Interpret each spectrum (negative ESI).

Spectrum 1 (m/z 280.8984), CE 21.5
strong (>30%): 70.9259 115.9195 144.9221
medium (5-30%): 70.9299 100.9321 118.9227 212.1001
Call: Likely inorganic or metal-containing ion. (p = 0.80). Elutes at 27.0 min.

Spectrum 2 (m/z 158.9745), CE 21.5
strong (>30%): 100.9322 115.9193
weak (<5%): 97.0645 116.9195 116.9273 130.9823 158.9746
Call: Likely inorganic or metal-containing ion. (p = 0.80). Elutes at 27.0 min.

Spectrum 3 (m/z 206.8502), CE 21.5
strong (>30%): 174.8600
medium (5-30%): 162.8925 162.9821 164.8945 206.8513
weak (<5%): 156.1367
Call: Likely inorganic or metal-containing ion. (p = 0.80) The spectrum may be mixed. Elutes at 27.0 min.

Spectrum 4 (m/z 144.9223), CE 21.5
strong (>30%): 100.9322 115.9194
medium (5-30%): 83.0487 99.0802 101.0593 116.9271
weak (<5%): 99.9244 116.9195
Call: Likely inorganic or metal-containing ion. (p = 0.80). Elutes at 27.0 min.

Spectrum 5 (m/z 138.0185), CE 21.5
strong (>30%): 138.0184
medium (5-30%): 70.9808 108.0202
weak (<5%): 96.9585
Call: Likely inorganic or metal-containing ion. This scan alone may not settle the call. (p = 0.78). Elutes at 27.1 min.

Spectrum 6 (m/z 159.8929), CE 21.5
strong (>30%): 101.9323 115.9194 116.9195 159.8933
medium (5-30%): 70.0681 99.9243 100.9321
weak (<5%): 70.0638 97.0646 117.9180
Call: Likely inorganic or metal-containing ion. (p = 0.80) The spectrum may be mixed. Elutes at 27.0 min.

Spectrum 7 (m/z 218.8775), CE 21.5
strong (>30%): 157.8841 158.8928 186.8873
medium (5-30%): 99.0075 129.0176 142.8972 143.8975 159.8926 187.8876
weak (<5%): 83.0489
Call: Likely inorganic or metal-containing ion. (p = 0.80). Elutes at 27.1 min.

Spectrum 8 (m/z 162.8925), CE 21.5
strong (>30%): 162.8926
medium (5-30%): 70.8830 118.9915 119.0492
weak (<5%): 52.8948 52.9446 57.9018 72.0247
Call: Likely inorganic or metal-containing ion. This scan alone may not settle the call. (p = 0.78). Elutes at 27.1 min.

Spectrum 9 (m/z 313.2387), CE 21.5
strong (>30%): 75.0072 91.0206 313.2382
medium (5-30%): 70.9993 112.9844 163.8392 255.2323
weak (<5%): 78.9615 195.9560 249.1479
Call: Ion C18H33O4-, likely [M-H]- of C18H34O4; structure open. Some main peaks are unassigned, so the spectrum may be mixed. Elutes at 27.1 min.

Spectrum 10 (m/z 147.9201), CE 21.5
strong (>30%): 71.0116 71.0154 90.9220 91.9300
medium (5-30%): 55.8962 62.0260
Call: Likely inorganic or metal-containing ion. This scan alone may not settle the call. (p = 0.78). Elutes at 26.9 min.

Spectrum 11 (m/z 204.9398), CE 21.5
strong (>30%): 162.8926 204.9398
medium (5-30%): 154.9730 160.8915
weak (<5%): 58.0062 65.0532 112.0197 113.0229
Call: Likely inorganic or metal-containing ion. (p = 0.80). Elutes at 27.1 min.

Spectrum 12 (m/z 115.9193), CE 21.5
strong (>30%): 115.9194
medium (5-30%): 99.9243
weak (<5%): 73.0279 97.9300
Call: Likely inorganic or metal-containing ion. This scan alone may not settle the call. (p = 0.78). Elutes at 27.0 min.

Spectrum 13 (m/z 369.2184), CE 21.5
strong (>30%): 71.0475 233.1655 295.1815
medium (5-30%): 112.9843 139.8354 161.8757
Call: Ion formula probably C22H29N2O3-. This scan alone may not settle the call. (p = 0.80). Elutes at 27.0 min.
Annotated peaks: 295.1815 C19H23N2O- loss of C3H6O2 | 233.1655 C14H21N2O-

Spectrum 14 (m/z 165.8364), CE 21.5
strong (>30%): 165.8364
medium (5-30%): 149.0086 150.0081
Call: Likely inorganic or metal-containing ion. This scan alone may not settle the call. (p = 0.78). Elutes at 27.1 min.

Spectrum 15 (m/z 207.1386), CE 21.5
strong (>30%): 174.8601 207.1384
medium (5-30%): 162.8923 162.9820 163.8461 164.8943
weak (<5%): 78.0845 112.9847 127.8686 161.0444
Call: Composition C13H19O2-; not identified further. Possibly formed in the source. The spectrum may be mixed. Elutes at 27.1 min.

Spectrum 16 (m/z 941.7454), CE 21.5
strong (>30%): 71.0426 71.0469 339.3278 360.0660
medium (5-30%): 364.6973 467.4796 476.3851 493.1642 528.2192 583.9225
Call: Ion formula probably C58H101O9-. This scan alone may not settle the call. Some main peaks are unassigned, so the spectrum may be mixed. Elutes at 27.1 min.

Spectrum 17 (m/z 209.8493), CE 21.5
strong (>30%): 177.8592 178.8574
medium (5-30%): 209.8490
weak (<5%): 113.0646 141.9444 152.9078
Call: Likely inorganic or metal-containing ion. This scan alone may not settle the call. (p = 0.78). Elutes at 27.1 min.

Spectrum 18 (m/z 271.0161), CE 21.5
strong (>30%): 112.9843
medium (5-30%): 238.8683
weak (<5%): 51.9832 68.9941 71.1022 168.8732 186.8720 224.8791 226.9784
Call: Likely inorganic or metal-containing ion. (p = 0.80). Elutes at 26.9 min.

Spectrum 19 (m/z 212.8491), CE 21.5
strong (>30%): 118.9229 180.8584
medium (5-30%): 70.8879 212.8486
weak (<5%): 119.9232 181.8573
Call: Likely inorganic or metal-containing ion. (p = 0.80) The spectrum may be mixed. Elutes at 27.1 min.

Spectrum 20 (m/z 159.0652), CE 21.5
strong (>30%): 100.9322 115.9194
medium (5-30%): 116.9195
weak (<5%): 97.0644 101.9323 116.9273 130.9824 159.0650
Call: Likely inorganic or metal-containing ion. (p = 0.80) The spectrum may be mixed. Elutes at 27.1 min.

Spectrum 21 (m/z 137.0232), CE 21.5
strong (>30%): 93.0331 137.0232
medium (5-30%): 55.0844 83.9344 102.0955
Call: Likely inorganic or metal-containing ion. This scan alone may not settle the call. (p = 0.78) The spectrum may be mixed. Elutes at 27.0 min.

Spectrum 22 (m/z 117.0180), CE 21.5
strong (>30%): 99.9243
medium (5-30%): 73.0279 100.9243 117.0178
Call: Likely inorganic or metal-containing ion. (p = 0.80) The spectrum may be mixed. Elutes at 27.1 min.

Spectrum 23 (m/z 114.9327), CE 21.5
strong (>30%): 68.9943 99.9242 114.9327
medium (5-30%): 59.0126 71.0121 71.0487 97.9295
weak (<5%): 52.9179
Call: Likely inorganic or metal-containing ion. This scan alone may not settle the call. (p = 0.78) The spectrum may be mixed. Elutes at 27.0 min.

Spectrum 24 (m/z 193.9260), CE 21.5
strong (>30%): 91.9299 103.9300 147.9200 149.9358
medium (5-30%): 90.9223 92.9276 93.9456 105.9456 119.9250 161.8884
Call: Likely inorganic or metal-containing ion. (p = 0.80). Elutes at 27.1 min.

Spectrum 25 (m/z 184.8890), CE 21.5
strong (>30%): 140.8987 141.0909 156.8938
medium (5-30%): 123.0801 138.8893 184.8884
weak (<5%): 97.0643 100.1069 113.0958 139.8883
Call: Losses from the precursor: CO to 156.8938, CO2 to 140.8987. No confident formula. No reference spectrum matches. The spectrum may be mixed. Elutes at 26.9 min.

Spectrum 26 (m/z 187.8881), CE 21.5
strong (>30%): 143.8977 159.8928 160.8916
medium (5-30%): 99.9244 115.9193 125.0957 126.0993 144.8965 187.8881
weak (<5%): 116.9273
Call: Likely inorganic or metal-containing ion. (p = 0.80). Elutes at 27.0 min.

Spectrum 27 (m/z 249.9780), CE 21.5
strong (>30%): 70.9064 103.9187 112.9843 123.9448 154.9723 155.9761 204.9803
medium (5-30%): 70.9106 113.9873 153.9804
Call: Likely inorganic or metal-containing ion. (p = 0.80) The spectrum may be mixed. Elutes at 27.1 min.

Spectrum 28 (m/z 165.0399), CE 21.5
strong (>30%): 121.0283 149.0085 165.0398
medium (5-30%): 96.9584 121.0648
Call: Ion formula probably C5H9O6-. This scan alone may not settle the call. (p = 0.61) The spectrum may be mixed. Elutes at 27.0 min.
Annotated peaks: 165.0398 C5H9O6- (precursor) | 149.0085 C4H5O6- loss of CH4

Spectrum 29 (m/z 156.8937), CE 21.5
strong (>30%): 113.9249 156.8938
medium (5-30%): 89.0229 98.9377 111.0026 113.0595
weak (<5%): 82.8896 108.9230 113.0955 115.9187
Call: Likely inorganic or metal-containing ion. (p = 0.80) The spectrum may be mixed. Elutes at 27.0 min.

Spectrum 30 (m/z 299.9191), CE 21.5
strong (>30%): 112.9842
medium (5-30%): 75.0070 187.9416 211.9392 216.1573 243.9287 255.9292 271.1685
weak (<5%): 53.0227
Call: Likely inorganic or metal-containing ion. (p = 0.80). Elutes at 27.1 min.

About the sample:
Organism: Solanum lycopersicum
Mass spectrometer: Thermo Q Exactive Plus Orbitrap
Study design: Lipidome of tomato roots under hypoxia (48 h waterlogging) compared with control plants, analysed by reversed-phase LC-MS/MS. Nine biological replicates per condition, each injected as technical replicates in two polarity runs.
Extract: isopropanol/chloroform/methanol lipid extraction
Material: roots
Strain: Moneymaker
Method: C30 reversed phase, negative mode
Treatment: hypoxia (48 h waterlogging)
Study: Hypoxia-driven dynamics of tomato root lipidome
